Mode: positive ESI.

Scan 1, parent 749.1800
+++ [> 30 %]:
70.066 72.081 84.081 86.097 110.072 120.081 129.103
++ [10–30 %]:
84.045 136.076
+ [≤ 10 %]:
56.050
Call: Small ions: 136.076 C8H10NO+, 129.103 C6H13N2O+, 120.081 C8H10N+, 110.072 C5H8N3+, 86.097 C5H12N+, 84.081 C5H10N+, 84.045 C4H6NO+, 72.081 C4H10N+, 70.066 C4H8N+, 56.050 C3H6N+. Often a marker: 136.076 (tyrosine immonium), 120.081 (phenylalanine immonium), 110.072 (histidine immonium); isomers are possible. Observed at 4.8 min.

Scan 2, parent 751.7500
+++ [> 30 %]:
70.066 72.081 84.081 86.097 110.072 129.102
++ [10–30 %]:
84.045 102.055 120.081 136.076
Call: Small ions: 136.076 C8H10NO+, 129.102 C6H13N2O+, 120.081 C8H10N+, 110.072 C5H8N3+, 102.055 C4H8NO2+, 86.097 C5H12N+, 84.081 C5H10N+, 84.045 C4H6NO+, 72.081 C4H10N+, 70.066 C4H8N+. Often a marker: 136.076 (tyrosine immonium), 120.081 (phenylalanine immonium), 110.072 (histidine immonium); isomers are possible. Observed at 4.4 min.

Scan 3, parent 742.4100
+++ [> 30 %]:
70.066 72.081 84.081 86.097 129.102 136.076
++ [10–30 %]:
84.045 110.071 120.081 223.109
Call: Formula candidates: C34H61N3NaO13+, score 0.71. If right, neutral C34H61N3O13, [M+Na]+. Assuming C34H61N3NaO13+: fragment formulas: 223.109 C11H15N2O3+, 136.076 C8H10NO+, 129.102 C6H13N2O+, 120.081 C8H10N+, 110.071 C5H8N3+, 86.097 C5H12N+, 84.081 C5H10N+, 84.045 C4H6NO+, 72.081 C4H10N+, 70.066 C4H8N+. Observed at 4.0 min.

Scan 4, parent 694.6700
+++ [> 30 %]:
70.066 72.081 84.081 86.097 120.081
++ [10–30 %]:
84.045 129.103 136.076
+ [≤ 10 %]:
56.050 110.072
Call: Formula candidates: C44H88NO4+, score 0.71. Assuming C44H88NO4+: assigned ions: 136.076 C8H10NO+, 120.081 C8H10N+, 86.097 C5H12N+, 84.081 C5H10N+, 84.045 C4H6NO+, 72.081 C4H10N+, 70.066 C4H8N+, 56.050 C3H6N+. Observed at 5.4 min.

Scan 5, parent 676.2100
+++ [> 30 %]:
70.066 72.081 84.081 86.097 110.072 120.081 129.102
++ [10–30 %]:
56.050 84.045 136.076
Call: Small ions: 136.076 C8H10NO+, 129.102 C6H13N2O+, 120.081 C8H10N+, 110.072 C5H8N3+, 86.097 C5H12N+, 84.081 C5H10N+, 84.045 C4H6NO+, 72.081 C4H10N+, 70.066 C4H8N+, 56.050 C3H6N+. Often a marker: 136.076 (tyrosine immonium), 120.081 (phenylalanine immonium), 110.072 (histidine immonium); isomers are possible. Observed at 4.7 min.

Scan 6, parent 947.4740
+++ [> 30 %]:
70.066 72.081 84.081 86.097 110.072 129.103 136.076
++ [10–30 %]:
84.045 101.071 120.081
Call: Small ions: 136.076 C8H10NO+, 129.103 C6H13N2O+, 120.081 C8H10N+, 110.072 C5H8N3+, 101.071 C4H9N2O+, 86.097 C5H12N+, 84.081 C5H10N+, 84.045 C4H6NO+, 72.081 C4H10N+, 70.066 C4H8N+. Often a marker: 136.076 (tyrosine immonium), 120.081 (phenylalanine immonium), 110.072 (histidine immonium); isomers are possible. Observed at 4.1 min.

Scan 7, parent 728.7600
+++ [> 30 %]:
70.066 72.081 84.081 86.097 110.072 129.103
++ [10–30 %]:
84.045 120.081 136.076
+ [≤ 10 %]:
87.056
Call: Small ions: 136.076 C8H10NO+, 129.103 C6H13N2O+, 120.081 C8H10N+, 110.072 C5H8N3+, 87.056 C3H7N2O+, 86.097 C5H12N+, 84.081 C5H10N+, 84.045 C4H6NO+, 72.081 C4H10N+, 70.066 C4H8N+. Often a marker: 110.072 (histidine immonium), 86.097 (leucine or isoleucine immonium), 84.081 (lysine or pipecolate immonium); isomers are possible. Observed at 4.3 min.

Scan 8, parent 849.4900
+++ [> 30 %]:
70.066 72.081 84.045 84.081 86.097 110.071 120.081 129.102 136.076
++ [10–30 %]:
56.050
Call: Small ions: 136.076 C8H10NO+, 129.102 C6H13N2O+, 120.081 C8H10N+, 110.071 C5H8N3+, 86.097 C5H12N+, 84.081 C5H10N+, 84.045 C4H6NO+, 72.081 C4H10N+, 70.066 C4H8N+, 56.050 C3H6N+. Often a marker: 136.076 (tyrosine immonium), 120.081 (phenylalanine immonium), 110.071 (histidine immonium); isomers are possible. Observed at 4.7 min.

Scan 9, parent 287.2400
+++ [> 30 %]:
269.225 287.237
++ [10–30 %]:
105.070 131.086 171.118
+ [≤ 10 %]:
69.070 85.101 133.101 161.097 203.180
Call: Best ion formula, uncertain: C20H31O+. Confidence 0.80. Observed at 7.3 min.
Peak formulas, by exact mass: 287.237 = precursor; 203.180 = C15H23+ loss of C5H8O; 171.118 = C13H15+; 161.097 = C11H13O+; 133.101 = C10H13+; 131.086 = C10H11+; 105.070 = C8H9+; 85.101 = C6H13+; 69.070 = C5H9+

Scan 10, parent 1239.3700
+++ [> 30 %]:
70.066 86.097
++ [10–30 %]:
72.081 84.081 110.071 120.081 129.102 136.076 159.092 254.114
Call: Small ions: 159.092 C10H11N2+, 136.076 C8H10NO+, 129.102 C6H13N2O+, 120.081 C8H10N+, 110.071 C5H8N3+, 86.097 C5H12N+, 84.081 C5H10N+, 72.081 C4H10N+, 70.066 C4H8N+. Often a marker: 159.092 (tryptophan immonium), 136.076 (tyrosine immonium), 120.081 (phenylalanine immonium); isomers are possible. Observed at 4.7 min.

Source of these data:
Organism or sample type: Mus musculus
Instrument: Q Exactive
Sample metadata: extract: methanol-water (1:1); material: colon; method: reverse phase C18, positive ESI, Q Exactive
Project: ABX 3D Mouse Plates 1-16
Accession: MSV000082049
